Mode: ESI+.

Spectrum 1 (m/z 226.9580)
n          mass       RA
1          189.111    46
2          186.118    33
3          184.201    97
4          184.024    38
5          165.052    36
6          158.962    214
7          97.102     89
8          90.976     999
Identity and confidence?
Reads as inorganic or metal-containing ion. A better scan would help confirm this. Estimated probability 0.71. Eluted at 627 s.

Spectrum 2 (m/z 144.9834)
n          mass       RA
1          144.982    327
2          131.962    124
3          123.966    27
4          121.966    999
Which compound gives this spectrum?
Tentative composition C5H2N2NaS+. The call may need more than this one scan. Some main peaks are unassigned, so the spectrum may be mixed. Eluted at 614 s.

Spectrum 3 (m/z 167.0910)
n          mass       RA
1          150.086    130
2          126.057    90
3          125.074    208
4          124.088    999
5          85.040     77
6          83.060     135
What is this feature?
Small ions: 85.040 C3H5N2O+, 83.060 C4H7N2+. Eluted at 621 s.

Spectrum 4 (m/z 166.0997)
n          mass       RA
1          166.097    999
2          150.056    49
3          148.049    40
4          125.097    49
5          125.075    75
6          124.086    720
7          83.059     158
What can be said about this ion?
Small ions: 125.097 C8H13O+. Eluted at 626 s.

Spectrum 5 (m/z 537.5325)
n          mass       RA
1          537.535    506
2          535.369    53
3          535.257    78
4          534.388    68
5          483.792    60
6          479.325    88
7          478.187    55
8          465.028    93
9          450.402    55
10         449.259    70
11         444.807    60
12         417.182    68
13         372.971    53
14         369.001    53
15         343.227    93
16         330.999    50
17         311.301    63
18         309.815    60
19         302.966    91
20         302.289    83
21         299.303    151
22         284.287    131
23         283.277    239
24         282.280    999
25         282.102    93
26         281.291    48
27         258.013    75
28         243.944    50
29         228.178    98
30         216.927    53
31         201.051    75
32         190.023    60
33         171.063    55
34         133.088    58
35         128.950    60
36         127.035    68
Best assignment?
Tentative composition C34H69N2O2+. A better scan would help confirm this. Eluted at 630 s.

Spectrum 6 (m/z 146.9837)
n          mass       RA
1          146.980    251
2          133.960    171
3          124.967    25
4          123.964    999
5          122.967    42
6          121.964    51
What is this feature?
Reads as inorganic or metal-containing ion. Estimated probability 0.80. Eluted at 629 s.

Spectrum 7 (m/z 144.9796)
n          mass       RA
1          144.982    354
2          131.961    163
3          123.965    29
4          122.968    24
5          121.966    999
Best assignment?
Reads as inorganic or metal-containing ion. A better scan would help confirm this. Estimated probability 0.60. Eluted at 623 s.

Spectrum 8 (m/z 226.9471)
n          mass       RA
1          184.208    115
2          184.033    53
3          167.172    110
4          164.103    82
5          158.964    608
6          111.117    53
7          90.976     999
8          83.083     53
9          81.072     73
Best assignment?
Reads as inorganic or metal-containing ion. A better scan would help confirm this. Estimated probability 0.55. Eluted at 626 s.

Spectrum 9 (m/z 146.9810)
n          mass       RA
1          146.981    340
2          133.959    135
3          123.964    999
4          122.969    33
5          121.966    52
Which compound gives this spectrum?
Reads as inorganic or metal-containing ion. Estimated probability 0.80. Eluted at 619 s.

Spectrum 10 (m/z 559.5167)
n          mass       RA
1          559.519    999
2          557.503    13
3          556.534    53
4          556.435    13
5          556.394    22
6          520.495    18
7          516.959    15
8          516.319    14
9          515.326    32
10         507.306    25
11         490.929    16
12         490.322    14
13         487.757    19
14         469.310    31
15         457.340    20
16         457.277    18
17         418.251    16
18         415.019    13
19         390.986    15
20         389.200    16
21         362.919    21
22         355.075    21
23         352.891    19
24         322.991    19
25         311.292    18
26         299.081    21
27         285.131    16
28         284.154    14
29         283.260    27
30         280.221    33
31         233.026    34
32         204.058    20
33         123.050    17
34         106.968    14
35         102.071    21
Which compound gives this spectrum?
Tentative composition C34H68N2NaO2+. This ion alone may not settle the call. Eluted at 630 s.

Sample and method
Organism or sample type: Homo sapiens
MS platform: maXis
Study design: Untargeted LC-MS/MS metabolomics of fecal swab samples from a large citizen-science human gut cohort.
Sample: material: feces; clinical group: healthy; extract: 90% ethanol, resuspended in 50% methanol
Title: AmericanGut3K dataset
